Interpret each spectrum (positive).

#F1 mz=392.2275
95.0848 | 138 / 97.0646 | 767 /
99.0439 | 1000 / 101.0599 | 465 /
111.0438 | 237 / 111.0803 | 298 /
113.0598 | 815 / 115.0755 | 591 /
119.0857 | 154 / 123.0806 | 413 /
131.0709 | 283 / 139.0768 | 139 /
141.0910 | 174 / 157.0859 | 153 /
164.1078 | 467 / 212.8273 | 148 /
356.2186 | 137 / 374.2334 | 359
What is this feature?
Ion formula probably C18H34NO8+. RT = 3.5 min.
Fragment ions: 95.0848: C7H11+ | 97.0646: C6H9O+ | 99.0439: C5H7O2+ | 101.0599: C5H9O2+ | 111.0438: C6H7O2+ | 111.0803: C7H11O+ | 113.0598: C6H9O2+ | 115.0755: C6H11O2+ | 119.0857: C9H11+ | 123.0806: C8H11O+ | 131.0709: C6H11O3+ | 141.0910: C8H13O2+ | 157.0859: C8H13O3+ | 164.1078: C10H14NO+

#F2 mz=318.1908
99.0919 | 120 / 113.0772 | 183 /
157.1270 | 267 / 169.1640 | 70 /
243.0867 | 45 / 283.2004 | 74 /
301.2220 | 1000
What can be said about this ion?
Ion formula C15H28NO6+; adduct and structure open. This scan alone may not settle the call. Some main peaks are unassigned, so the spectrum may be mixed. RT = 3.6 min

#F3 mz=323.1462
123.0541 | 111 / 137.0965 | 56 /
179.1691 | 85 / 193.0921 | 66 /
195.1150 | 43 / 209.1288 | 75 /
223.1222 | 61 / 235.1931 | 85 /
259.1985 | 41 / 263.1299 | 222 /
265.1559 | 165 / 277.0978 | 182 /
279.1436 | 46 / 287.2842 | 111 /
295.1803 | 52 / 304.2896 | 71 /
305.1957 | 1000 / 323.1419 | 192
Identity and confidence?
Ion formula probably C15H24NaO6+. Another ion of the same compound would help confirm this. Some main peaks are unassigned, so the spectrum may be mixed. RT = 3.6 min

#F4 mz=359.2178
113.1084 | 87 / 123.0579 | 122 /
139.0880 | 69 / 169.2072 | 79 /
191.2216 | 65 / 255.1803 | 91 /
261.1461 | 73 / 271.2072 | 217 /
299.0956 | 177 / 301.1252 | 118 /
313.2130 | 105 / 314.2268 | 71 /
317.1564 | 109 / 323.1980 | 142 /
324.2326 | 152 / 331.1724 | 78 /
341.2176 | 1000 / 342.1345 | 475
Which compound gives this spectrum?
Losses from the precursor: 2 H2O to 323.1980, CH2O2 to 313.2130. RT = 3.7 min

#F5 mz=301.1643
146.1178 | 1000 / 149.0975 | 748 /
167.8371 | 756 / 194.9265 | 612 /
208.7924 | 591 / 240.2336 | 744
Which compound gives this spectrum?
Ion formula probably C15H25O6+. Another ion of the same compound would help confirm this. RT = 3.7 min

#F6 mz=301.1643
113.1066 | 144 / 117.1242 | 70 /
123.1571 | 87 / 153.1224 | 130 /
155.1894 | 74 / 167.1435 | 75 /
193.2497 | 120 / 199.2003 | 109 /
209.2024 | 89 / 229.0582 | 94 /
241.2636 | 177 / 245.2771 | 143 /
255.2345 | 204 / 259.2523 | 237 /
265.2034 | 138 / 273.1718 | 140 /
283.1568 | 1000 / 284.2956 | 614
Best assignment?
Ion formula probably C15H25O6+. Another ion of the same compound would help confirm this. RT = 3.7 min

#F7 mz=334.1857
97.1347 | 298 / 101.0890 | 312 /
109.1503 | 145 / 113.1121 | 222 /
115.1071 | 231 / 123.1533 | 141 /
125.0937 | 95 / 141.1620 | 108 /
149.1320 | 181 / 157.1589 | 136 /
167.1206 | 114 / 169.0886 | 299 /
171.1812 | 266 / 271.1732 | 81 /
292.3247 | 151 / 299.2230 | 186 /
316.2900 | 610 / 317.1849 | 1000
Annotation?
Ion formula C15H28NO7+; adduct and structure open. This scan alone may not settle the call. Some main peaks are unassigned, so the spectrum may be mixed. RT = 3.7 min

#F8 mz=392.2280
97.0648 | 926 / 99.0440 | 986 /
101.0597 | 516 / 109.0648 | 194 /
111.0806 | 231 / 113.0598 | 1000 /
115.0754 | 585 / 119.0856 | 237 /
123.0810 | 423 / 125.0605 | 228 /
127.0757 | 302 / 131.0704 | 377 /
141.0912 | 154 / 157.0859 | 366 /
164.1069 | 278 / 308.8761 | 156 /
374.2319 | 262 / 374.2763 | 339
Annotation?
Ion formula probably C18H34NO8+. RT = 3.7 min.
Fragment ions: 97.0648: C6H9O+ | 99.0440: C5H7O2+ | 101.0597: C5H9O2+ | 109.0648: C7H9O+ | 111.0806: C7H11O+ | 113.0598: C6H9O2+ | 115.0754: C6H11O2+ | 119.0856: C9H11+ | 123.0810: C8H11O+ | 125.0605: C7H9O2+ | 127.0757: C7H11O2+ | 131.0704: C6H11O3+ | 141.0912: C8H13O2+ | 157.0859: C8H13O3+ | 164.1069: C10H14NO+

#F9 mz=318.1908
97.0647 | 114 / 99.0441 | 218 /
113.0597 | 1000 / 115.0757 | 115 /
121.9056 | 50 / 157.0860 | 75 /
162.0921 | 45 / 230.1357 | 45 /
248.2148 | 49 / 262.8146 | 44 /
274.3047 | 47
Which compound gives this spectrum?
Ion formula probably C15H28NO6+. RT = 3.7 min.
Fragment ions: 97.0647: C6H9O+ | 99.0441: C5H7O2+ | 113.0597: C6H9O2+ | 115.0757: C6H11O2+ | 157.0860: C8H13O3+ | 162.0921: C10H12NO+

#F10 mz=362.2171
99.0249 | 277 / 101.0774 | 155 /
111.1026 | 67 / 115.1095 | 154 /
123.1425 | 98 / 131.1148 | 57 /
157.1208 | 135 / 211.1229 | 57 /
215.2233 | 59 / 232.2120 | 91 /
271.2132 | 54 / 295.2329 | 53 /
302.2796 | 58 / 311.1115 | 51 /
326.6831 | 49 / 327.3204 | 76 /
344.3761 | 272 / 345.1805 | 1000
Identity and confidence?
Ion formula C17H32NO7+; adduct and structure open. This scan alone may not settle the call. RT = 3.8 min

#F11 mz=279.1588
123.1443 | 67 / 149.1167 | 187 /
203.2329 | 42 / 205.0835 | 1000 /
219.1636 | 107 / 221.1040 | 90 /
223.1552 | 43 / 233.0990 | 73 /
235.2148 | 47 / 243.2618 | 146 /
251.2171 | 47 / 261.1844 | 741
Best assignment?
Ion formula probably C16H23O4+. Some main peaks are unassigned, so the spectrum may be mixed. RT = 3.8 min

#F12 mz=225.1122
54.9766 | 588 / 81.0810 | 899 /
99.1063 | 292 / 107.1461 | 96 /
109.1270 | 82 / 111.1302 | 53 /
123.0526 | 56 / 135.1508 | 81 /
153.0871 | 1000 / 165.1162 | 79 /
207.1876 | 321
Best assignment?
Ion formula C12H17O4+; adduct and structure open. This scan alone may not settle the call. Some main peaks are unassigned, so the spectrum may be mixed. RT = 3.8 min

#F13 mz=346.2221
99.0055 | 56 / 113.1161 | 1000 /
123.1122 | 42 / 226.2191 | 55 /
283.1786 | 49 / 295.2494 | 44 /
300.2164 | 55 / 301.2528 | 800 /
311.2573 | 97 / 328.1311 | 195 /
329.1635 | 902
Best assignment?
Ion formula C17H32NO6+; adduct and structure open. This scan alone may not settle the call. Some main peaks are unassigned, so the spectrum may be mixed. RT = 3.8 min

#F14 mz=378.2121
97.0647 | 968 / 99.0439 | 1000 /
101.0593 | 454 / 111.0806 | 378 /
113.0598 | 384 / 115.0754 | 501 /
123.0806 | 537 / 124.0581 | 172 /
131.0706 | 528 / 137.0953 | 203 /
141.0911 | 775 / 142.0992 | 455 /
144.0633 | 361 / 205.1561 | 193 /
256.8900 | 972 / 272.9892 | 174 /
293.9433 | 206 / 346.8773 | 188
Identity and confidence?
Ion formula probably C17H32NO8+. The call may need more than this one scan. RT = 3.9 min.
Fragment ions: 97.0647: C6H9O+ | 99.0439: C5H7O2+ | 101.0593: C5H9O2+ | 111.0806: C7H11O+ | 113.0598: C6H9O2+ | 115.0754: C6H11O2+ | 123.0806: C8H11O+ | 131.0706: C6H11O3+ | 137.0953: C9H13O+ | 141.0911: C8H13O2+

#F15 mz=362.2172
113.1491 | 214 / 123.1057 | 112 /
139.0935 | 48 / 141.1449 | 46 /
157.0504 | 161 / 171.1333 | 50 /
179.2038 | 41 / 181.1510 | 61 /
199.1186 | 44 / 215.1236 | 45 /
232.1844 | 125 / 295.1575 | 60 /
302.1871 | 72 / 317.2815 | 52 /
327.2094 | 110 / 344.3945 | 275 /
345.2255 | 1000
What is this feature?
Ion formula C17H32NO7+; adduct and structure open. This scan alone may not settle the call. Some main peaks are unassigned, so the spectrum may be mixed. RT = 3.9 min

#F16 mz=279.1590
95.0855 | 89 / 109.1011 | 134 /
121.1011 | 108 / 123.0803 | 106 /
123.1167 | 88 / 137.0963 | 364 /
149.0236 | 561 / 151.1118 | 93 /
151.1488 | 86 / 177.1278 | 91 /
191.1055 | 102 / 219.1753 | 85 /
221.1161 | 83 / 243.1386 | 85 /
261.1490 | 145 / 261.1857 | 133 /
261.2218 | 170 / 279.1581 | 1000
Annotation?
Ion C16H23O4+, likely [M+H]+ of C16H22O4; structure open. RT = 3.9 min.
Chance of each structure for C16H22O4 [M+H]+: Dibutyl phthalate, CCCCOC(=O)c1ccccc1C(=O)OCCCC, p=30% | Diisobutyl phthalate, CC(C)COC(=O)c1ccccc1C(=O)OCC(C)C, p=7% | MEHP, CCCCC(CC)COC(=O)c1ccccc1C(=O)O, p=6% | Octyl hydrogen phthalate, CCCCCCCCOC(=O)c1ccccc1C(=O)O, p=5% | something else, p=52%
Fragment ions: 95.0855: C7H11+ | 109.1011: C8H13+ | 121.1011: C9H13+ | 123.0803: C8H11O+ | 123.1167: C9H15+ | 137.0963: C9H13O+ | 149.0236: C8H5O3+ | 151.1118: C10H15O+ | 151.1488: C11H19+ | 177.1278: C12H17O+ | 243.1386: C16H19O2+ (loss of 2 H2O) | 261.1490: C16H21O3+ (loss of H2O) | 279.1581: C16H23O4+ (precursor)

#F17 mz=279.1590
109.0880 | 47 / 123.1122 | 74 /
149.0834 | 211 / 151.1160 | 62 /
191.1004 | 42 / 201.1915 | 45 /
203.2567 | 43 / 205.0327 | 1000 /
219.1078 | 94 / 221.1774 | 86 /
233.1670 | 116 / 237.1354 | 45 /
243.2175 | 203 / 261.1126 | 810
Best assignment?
Ion formula probably C16H23O4+. This scan alone may not settle the call. Some main peaks are unassigned, so the spectrum may be mixed. RT = 3.9 min

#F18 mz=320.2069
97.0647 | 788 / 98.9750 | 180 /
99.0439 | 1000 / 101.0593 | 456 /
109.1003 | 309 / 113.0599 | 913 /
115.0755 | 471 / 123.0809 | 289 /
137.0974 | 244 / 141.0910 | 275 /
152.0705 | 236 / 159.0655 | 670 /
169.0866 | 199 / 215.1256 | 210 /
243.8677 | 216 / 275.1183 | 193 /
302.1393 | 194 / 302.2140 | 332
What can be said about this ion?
Ion formula probably C15H30NO6+. This scan alone may not settle the call. RT = 4.0 min.
Fragment ions: 97.0647: C6H9O+ | 99.0439: C5H7O2+ | 101.0593: C5H9O2+ | 109.1003: C8H13+ | 113.0599: C6H9O2+ | 115.0755: C6H11O2+ | 123.0809: C8H11O+ | 141.0910: C8H13O2+ | 152.0705: C8H10NO2+ | 159.0655: C7H11O4+ | 169.0866: C9H13O3+

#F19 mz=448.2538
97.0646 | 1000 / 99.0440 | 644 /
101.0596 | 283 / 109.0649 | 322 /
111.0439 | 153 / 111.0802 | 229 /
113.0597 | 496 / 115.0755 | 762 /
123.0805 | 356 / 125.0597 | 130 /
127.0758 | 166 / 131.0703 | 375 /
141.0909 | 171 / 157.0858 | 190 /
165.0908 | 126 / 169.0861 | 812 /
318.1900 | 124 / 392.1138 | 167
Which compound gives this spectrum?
Ion formula probably C21H38NO9+. RT = 4.0 min.
Fragment ions: 97.0646: C6H9O+ | 99.0440: C5H7O2+ | 101.0596: C5H9O2+ | 109.0649: C7H9O+ | 111.0439: C6H7O2+ | 111.0802: C7H11O+ | 113.0597: C6H9O2+ | 115.0755: C6H11O2+ | 123.0805: C8H11O+ | 125.0597: C7H9O2+ | 127.0758: C7H11O2+ | 131.0703: C6H11O3+ | 141.0909: C8H13O2+ | 157.0858: C8H13O3+ | 165.0908: C10H13O2+ | 169.0861: C9H13O3+

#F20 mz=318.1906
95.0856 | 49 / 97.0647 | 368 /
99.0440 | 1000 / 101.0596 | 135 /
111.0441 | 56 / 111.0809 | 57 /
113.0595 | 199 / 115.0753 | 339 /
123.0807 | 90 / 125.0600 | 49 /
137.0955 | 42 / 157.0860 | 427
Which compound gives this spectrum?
Ion C15H28NO6+, likely [M+NH4]+ of C15H24O6; structure open. RT = 4.1 min.
Chance of each structure for C15H24O6 [M+NH4]+: CC=COC1C(C2COC(C)(C)O2)OC2OC(C)(C)OC21, p=11% | something else, p=89%
Fragment ions: 95.0856: C7H11+ | 97.0647: C6H9O+ | 99.0440: C5H7O2+ | 101.0596: C5H9O2+ | 111.0441: C6H7O2+ | 111.0809: C7H11O+ | 113.0595: C6H9O2+ | 115.0753: C6H11O2+ | 123.0807: C8H11O+ | 125.0600: C7H9O2+ | 137.0955: C9H13O+ | 157.0860: C8H13O3+

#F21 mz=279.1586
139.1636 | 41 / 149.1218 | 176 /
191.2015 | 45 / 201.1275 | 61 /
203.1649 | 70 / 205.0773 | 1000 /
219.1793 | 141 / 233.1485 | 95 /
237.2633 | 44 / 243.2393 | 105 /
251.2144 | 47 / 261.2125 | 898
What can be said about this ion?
Ion formula C16H23O4+; adduct and structure open. This scan alone may not settle the call. Some main peaks are unassigned, so the spectrum may be mixed. RT = 4.1 min

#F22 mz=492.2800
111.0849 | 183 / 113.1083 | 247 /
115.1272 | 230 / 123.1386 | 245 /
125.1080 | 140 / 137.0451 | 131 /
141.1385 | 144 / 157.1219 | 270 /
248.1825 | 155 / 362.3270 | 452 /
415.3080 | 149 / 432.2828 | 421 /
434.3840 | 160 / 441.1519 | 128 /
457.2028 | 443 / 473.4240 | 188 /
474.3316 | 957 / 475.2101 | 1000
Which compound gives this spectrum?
Ion formula C23H42NO10+; adduct and structure open. This scan alone may not settle the call. Some main peaks are unassigned, so the spectrum may be mixed. RT = 4.1 min

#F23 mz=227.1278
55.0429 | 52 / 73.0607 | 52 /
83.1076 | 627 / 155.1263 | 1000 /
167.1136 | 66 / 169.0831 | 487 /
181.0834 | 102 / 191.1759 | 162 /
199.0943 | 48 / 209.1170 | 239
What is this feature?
Ion formula C12H19O4+; adduct and structure open. This scan alone may not settle the call. Some main peaks are unassigned, so the spectrum may be mixed. RT = 4.2 min

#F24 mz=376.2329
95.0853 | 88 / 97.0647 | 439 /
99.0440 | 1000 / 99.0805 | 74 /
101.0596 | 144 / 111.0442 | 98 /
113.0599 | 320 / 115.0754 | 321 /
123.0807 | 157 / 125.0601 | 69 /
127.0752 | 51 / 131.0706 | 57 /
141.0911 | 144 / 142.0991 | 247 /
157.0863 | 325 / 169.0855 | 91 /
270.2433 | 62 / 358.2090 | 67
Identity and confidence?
Ion formula probably C18H34NO7+. This scan alone may not settle the call. RT = 4.2 min.
Fragment ions: 95.0853: C7H11+ | 97.0647: C6H9O+ | 99.0440: C5H7O2+ | 99.0805: C6H11O+ | 101.0596: C5H9O2+ | 111.0442: C6H7O2+ | 113.0599: C6H9O2+ | 115.0754: C6H11O2+ | 123.0807: C8H11O+ | 125.0601: C7H9O2+ | 127.0752: C7H11O2+ | 131.0706: C6H11O3+ | 141.0911: C8H13O2+ | 157.0863: C8H13O3+ | 169.0855: C9H13O3+ | 270.2433: C16H32NO2+

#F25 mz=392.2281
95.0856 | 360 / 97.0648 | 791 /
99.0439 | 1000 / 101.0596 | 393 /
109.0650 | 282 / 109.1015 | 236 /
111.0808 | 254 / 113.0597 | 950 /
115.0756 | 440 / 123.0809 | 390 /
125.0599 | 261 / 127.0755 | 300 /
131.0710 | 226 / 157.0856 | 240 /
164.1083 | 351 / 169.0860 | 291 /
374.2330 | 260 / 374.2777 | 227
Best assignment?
Ion formula probably C18H34NO8+. RT = 4.2 min.
Fragment ions: 95.0856: C7H11+ | 97.0648: C6H9O+ | 99.0439: C5H7O2+ | 101.0596: C5H9O2+ | 109.0650: C7H9O+ | 109.1015: C8H13+ | 111.0808: C7H11O+ | 113.0597: C6H9O2+ | 115.0756: C6H11O2+ | 123.0809: C8H11O+ | 125.0599: C7H9O2+ | 127.0755: C7H11O2+ | 131.0710: C6H11O3+ | 157.0856: C8H13O3+ | 169.0860: C9H13O3+

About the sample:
Sample origin: Homo sapiens
Acquired on: LTQ Orbitrap Velos
Preparation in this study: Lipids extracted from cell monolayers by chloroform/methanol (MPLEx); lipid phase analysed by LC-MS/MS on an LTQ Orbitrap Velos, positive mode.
Treatment: Ebola virus infection
Time: 24 h
Method: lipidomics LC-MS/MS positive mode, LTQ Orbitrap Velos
Material: hepatocarcinoma cell line cells
Extract: chloroform/methanol lipid phase (MPLEx)
Title: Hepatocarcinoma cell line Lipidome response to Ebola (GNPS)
